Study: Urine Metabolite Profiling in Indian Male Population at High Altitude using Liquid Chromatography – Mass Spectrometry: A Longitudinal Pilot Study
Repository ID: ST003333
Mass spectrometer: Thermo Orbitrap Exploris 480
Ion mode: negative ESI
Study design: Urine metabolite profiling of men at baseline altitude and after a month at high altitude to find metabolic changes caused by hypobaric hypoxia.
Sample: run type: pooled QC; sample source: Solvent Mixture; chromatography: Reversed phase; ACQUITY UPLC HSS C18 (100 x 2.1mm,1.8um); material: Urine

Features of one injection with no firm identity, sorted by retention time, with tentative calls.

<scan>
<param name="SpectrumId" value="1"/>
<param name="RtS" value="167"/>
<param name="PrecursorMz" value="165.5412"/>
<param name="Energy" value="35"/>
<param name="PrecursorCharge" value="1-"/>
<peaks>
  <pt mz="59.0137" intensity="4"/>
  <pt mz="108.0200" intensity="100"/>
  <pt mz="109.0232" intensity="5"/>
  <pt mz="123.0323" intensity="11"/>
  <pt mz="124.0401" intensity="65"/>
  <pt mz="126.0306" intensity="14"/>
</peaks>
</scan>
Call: Formula: undetermined. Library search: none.

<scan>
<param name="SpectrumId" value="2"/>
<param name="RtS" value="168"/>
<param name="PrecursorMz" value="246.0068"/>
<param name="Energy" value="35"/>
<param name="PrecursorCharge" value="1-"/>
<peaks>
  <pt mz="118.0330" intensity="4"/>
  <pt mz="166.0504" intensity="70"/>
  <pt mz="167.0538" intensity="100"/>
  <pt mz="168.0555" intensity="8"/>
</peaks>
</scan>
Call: Ion C8H8NO6S-, likely [M-H]- of C8H9NO6S; structure open. Much of the strong signal is not assigned to this ion.

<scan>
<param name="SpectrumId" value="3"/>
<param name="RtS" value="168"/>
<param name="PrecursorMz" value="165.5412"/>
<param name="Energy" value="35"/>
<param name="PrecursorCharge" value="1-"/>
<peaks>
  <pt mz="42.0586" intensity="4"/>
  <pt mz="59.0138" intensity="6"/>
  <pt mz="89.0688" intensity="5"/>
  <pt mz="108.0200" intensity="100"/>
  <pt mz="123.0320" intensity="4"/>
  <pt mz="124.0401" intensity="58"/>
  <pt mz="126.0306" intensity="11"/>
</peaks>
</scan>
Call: Formula: undetermined. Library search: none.

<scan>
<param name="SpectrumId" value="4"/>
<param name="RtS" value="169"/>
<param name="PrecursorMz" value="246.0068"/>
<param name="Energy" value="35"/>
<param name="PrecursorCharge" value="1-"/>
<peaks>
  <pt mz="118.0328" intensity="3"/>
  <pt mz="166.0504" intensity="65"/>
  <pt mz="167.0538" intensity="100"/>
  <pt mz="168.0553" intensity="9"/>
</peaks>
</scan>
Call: Ion C8H8NO6S-, likely [M-H]- of C8H9NO6S; structure open. Much of the strong signal is not assigned to this ion.

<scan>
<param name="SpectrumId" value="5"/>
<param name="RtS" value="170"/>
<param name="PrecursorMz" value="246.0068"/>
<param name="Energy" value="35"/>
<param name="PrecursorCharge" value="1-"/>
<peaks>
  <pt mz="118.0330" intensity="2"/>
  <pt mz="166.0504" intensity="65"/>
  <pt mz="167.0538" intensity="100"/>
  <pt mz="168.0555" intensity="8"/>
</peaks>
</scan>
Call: Ion C8H8NO6S-, likely [M-H]- of C8H9NO6S; structure open. Much of the strong signal is not assigned to this ion.

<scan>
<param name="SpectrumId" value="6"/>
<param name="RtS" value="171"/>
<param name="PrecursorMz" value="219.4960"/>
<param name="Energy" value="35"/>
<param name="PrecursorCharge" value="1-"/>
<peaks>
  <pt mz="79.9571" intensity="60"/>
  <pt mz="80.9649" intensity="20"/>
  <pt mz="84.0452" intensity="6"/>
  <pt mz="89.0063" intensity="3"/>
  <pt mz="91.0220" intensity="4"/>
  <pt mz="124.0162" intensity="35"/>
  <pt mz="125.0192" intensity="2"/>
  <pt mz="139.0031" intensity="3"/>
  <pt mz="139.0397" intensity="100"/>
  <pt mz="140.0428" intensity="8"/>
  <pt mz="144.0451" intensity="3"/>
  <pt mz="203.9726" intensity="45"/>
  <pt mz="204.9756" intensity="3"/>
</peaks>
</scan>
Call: Formula: undetermined. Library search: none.

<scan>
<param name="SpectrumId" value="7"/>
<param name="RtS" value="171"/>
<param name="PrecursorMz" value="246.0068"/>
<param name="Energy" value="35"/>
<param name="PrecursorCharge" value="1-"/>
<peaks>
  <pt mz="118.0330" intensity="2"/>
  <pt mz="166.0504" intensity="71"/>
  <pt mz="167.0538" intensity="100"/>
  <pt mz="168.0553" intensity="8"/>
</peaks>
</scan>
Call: Ion C8H8NO6S-, likely [M-H]- of C8H9NO6S; structure open. Much of the strong signal is not assigned to this ion.

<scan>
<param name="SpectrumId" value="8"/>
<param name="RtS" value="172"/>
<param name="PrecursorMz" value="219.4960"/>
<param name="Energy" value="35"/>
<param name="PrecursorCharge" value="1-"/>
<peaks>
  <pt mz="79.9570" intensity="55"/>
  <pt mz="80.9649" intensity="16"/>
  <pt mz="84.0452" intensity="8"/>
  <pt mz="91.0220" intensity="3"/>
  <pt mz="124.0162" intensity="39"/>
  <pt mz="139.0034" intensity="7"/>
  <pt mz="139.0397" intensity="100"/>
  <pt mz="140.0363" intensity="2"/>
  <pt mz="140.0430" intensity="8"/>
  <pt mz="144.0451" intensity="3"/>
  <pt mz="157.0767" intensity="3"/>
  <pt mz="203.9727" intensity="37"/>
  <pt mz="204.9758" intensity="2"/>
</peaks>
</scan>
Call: Formula: undetermined. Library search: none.
